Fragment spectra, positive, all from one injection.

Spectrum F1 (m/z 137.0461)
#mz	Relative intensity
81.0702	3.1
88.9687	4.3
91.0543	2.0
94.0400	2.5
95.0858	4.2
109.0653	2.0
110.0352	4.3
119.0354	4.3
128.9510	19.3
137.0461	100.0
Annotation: Ion formula C5H5N4O+; adduct and structure open. RT = 936 s

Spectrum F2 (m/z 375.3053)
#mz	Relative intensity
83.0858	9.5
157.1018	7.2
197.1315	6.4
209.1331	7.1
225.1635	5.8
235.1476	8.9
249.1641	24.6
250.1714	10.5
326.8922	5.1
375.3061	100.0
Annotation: Ion formula probably C28H39+. Confidence 0.77. RT = 901 s.
Peak formulas, by exact mass: 375.3061 = C28H39+ (precursor); 250.1714 = C19H22+•; 249.1641 = C19H21+; 235.1476 = C18H19+; 225.1635 = C17H21+; 209.1331 = C16H17+; 157.1018 = C12H13+; 83.0858 = C6H11+

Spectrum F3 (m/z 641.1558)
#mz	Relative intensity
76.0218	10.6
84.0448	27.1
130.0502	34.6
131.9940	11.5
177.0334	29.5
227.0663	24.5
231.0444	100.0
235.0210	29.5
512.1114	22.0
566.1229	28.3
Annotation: Mass differences fit C2H5NO2 to 566.1229, C5H7NO3 to 512.1114. Low-mass fragments fit 130.0502 C5H8NO3+, 84.0448 C4H6NO+. RT = 936 s

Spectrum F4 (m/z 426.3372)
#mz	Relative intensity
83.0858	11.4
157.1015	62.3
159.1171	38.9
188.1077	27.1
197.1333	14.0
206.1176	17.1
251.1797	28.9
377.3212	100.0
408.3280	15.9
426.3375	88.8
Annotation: Ion formula C28H44NO2+; adduct and structure open. Confidence 0.99. RT = 896 s.
Peak formulas, by exact mass: 426.3375 = C28H44NO2+ (precursor); 408.3280 = C28H42NO+; 251.1797 = C19H23+; 206.1176 = C12H16NO2+; 197.1333 = C15H17+; 188.1077 = C12H14NO+; 159.1171 = C12H15+; 157.1015 = C12H13+; 83.0858 = C6H11+

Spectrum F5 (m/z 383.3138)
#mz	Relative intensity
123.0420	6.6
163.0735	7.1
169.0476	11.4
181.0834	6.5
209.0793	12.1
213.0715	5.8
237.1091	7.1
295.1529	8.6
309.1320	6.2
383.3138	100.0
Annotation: Ion formula C21H44NaO4+; adduct and structure open. This ion alone may not settle the call. RT = 886 s

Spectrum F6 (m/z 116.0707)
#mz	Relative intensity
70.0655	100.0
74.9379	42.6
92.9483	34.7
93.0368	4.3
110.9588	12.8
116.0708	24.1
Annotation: Likely Proline, O=C(O)C1CCCN1 or a close isomer (C5H9NO2, [M+H]+). Class: Carboxylic acids and derivatives. Confidence 0.87. RT = 960 s.
Peak formulas, by exact mass: 116.0708 = C5H10NO2+ (precursor); 70.0655 = C4H8N+
Structure candidates for C5H9NO2 [M+H]+, most likely first: Proline, O=C(O)C1CCCN1, p=48%; none of these, p=52%

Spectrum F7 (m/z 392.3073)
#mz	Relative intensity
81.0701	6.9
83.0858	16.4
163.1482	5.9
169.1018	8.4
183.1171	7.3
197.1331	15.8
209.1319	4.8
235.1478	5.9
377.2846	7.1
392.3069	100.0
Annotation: Low-mass fragments fit 169.1018 C13H13+, 163.1482 C12H19+, 83.0858 C6H11+, 81.0701 C6H9+. Tentative formulas, best first: C26H38N3+ 0.28. RT = 883 s

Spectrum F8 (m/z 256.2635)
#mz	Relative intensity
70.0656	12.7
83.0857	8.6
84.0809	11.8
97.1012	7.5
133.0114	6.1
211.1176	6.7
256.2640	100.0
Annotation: Likely formula C16H33NO ([M+H]+, ion C16H34NO+). Confidence 0.77. RT = 906 s.
Peak formulas, by exact mass: 256.2640 = C16H34NO+ (precursor); 97.1012 = C7H13+; 84.0809 = C5H10N+; 83.0857 = C6H11+; 70.0656 = C4H8N+

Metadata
Sample origin: Penicillium
Instrument: Q Exactive
Run details: time: 24 h; material: fungal Mycelia; method: Scherzo column, positive ESI, Q Exactive; extract: methanol-water (1:1)
Dataset: Tomato Endophyte Positive Mode
Keywords: Tomato, Endophyte
